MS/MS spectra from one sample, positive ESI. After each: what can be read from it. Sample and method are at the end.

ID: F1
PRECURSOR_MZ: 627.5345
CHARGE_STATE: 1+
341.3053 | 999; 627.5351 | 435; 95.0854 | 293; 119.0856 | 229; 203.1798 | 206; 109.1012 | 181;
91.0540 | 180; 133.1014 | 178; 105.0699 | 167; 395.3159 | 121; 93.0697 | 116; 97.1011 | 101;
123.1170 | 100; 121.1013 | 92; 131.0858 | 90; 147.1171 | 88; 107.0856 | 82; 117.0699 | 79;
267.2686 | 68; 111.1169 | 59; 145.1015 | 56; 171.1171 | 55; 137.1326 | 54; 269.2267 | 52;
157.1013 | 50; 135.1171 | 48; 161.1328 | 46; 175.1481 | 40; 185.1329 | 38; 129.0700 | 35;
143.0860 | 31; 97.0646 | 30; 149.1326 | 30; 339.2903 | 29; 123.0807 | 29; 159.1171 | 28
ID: Best ion formula, uncertain: C41H71O4+. Retention time: 16.8 min.
Fragment ions: 91.0540 C7H7+; 93.0697 C7H9+; 95.0854 C7H11+; 97.1011 C7H13+; 105.0699 C8H9+; 107.0856 C8H11+; 109.1012 C8H13+; 111.1169 C8H15+; 117.0699 C9H9+; 119.0856 C9H11+; 121.1013 C9H13+; 123.1170 C9H15+; 131.0858 C10H11+; 133.1014 C10H13+; 135.1171 C10H15+; 137.1326 C10H17+; 145.1015 C11H13+; 147.1171 C11H15+; 157.1013 C12H13+; 161.1328 C12H17+; 171.1171 C13H15+; 203.1798 C15H23+; 267.2686 C18H35O+; 269.2267 C20H29+; 341.3053 C21H41O3+; 395.3159 C24H43O4+; 627.5351 precursor

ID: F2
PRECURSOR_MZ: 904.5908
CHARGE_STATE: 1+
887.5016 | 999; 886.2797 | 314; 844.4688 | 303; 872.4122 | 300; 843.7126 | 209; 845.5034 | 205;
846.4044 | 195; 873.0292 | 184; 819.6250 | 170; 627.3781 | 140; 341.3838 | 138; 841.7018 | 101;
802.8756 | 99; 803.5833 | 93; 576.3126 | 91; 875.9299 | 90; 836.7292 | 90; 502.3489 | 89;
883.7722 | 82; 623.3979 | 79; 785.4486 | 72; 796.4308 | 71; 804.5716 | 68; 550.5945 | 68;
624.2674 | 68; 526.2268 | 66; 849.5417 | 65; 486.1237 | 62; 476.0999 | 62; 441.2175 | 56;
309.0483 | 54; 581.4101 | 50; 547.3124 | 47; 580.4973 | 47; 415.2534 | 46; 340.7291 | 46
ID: Best ion formula, uncertain: C47H87NO13P+. Much of the strong signal is not assigned to this ion. Retention time: 16.8 min.

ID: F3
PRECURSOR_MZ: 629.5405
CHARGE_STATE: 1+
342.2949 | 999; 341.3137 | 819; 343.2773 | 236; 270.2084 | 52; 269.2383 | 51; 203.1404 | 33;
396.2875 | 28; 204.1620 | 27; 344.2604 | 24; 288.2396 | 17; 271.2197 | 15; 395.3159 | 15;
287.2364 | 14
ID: Best ion formula, uncertain: C41H71O4+. What was isolated is the M+2 isotope of that ion. Retention time: 16.9 min.

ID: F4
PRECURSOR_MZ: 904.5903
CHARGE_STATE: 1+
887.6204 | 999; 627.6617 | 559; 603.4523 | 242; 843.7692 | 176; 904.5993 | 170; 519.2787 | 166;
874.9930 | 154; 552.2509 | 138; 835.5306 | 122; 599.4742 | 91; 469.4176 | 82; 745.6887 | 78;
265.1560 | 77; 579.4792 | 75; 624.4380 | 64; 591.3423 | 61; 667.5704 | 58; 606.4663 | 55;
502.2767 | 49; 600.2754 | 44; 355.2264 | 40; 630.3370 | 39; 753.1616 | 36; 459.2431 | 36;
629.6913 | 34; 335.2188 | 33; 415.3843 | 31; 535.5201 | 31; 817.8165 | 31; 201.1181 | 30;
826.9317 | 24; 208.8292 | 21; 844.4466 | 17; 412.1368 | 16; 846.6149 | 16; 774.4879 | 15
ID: Best ion formula, uncertain: C47H87NO13P+. Retention time: 17.0 min.

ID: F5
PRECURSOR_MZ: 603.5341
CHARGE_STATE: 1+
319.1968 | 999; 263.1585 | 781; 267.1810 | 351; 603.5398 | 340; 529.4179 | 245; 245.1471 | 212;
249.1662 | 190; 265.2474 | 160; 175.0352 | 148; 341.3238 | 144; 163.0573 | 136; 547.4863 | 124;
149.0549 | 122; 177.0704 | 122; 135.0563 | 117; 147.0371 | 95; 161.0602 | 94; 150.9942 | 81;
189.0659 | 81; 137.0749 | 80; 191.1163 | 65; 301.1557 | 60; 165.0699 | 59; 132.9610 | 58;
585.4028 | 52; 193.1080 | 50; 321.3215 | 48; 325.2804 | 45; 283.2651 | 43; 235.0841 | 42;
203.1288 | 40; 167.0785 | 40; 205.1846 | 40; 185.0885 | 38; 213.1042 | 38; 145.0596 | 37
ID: Ion formula C39H71O4+; adduct and structure open. This scan alone may not settle the call. Much of the strong signal is not assigned to this ion. Retention time: 17.1 min.

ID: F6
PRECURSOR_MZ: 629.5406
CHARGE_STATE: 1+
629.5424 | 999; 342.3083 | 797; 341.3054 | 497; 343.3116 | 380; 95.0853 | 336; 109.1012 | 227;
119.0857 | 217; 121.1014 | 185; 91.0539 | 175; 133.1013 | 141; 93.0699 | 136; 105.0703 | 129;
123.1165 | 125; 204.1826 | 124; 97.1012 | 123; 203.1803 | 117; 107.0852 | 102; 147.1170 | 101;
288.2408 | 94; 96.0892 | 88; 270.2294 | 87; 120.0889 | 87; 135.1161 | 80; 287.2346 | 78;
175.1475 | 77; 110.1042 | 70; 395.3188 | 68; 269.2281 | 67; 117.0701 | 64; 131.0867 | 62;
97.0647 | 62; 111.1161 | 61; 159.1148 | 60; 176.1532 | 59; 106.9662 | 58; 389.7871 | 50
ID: Best ion formula, uncertain: C41H71O4+. What was isolated is the M+2 isotope of that ion. (p = 0.87). Retention time: 17.1 min.

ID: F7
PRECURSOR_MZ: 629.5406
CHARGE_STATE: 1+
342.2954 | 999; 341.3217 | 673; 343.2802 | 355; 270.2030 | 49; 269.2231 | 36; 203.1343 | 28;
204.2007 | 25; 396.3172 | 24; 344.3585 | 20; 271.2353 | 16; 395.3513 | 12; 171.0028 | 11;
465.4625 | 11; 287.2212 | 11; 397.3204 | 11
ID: Best ion formula, uncertain: C41H71O4+. What was isolated is the M+2 isotope of that ion. Retention time: 17.1 min.

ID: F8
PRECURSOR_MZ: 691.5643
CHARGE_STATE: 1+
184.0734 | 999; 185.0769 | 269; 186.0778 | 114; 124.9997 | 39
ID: Reads as inorganic or metal-containing ion. This scan alone may not settle the call. (p = 0.78). Retention time: 17.2 min.

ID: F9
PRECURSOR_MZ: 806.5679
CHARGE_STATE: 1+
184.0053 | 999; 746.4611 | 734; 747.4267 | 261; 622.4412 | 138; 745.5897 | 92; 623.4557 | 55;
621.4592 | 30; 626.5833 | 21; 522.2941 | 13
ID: Best ion formula, uncertain: C46H81NO8P+. Much of the strong signal is not assigned to this ion. Retention time: 17.9 min.

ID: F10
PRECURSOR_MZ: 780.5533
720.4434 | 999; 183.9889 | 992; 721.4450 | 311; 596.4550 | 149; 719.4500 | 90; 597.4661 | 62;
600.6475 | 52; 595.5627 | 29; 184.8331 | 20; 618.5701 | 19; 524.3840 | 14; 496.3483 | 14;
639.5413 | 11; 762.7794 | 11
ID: Best ion formula, uncertain: C44H79NO8P+. Much of the strong signal is not assigned to this ion. Retention time: 17.9 min.

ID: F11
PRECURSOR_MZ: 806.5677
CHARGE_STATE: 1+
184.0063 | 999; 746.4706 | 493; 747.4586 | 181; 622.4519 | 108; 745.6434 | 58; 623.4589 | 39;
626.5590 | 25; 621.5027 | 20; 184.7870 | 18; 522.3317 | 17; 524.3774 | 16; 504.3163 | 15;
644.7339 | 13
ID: Best ion formula, uncertain: C46H81NO8P+. This scan alone may not settle the call. Retention time: 18.0 min.

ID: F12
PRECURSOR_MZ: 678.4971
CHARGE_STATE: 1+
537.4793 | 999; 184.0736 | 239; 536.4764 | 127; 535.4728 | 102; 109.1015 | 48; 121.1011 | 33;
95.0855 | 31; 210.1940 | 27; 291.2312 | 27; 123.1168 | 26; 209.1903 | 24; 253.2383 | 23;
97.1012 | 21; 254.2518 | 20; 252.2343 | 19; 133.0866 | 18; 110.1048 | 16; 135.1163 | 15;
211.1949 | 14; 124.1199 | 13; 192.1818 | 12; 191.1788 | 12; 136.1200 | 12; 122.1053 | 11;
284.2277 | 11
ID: Best ion formula, uncertain: C36H71NO8P+. What was isolated is the M+2 isotope of that ion. (p = 0.66). Retention time: 18.1 min.

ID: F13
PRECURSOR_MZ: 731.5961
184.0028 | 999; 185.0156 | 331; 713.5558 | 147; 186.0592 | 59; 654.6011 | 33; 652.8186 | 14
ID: Best ion formula, uncertain: C41H82N2O6P+. What was isolated is the M+2 isotope of that ion. Retention time: 18.7 min.

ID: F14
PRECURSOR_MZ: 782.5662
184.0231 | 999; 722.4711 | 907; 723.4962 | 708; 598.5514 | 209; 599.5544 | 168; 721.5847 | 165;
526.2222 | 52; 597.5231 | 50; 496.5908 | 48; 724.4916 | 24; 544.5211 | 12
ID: Best ion formula, uncertain: C42H82NNaO8P+. Retention time: 19.1 min.

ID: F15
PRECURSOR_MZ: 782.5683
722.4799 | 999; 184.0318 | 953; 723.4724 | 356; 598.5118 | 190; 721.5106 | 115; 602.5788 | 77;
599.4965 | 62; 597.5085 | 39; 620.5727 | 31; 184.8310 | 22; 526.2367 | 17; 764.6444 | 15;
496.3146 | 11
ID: Best ion formula, uncertain: C44H81NO8P+. Much of the strong signal is not assigned to this ion. Retention time: 19.4 min.

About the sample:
Acquired on: LTQ Velos ETD
Method: LC-MS/MS lipidomics positive mode
Run type: pooled QC
Project: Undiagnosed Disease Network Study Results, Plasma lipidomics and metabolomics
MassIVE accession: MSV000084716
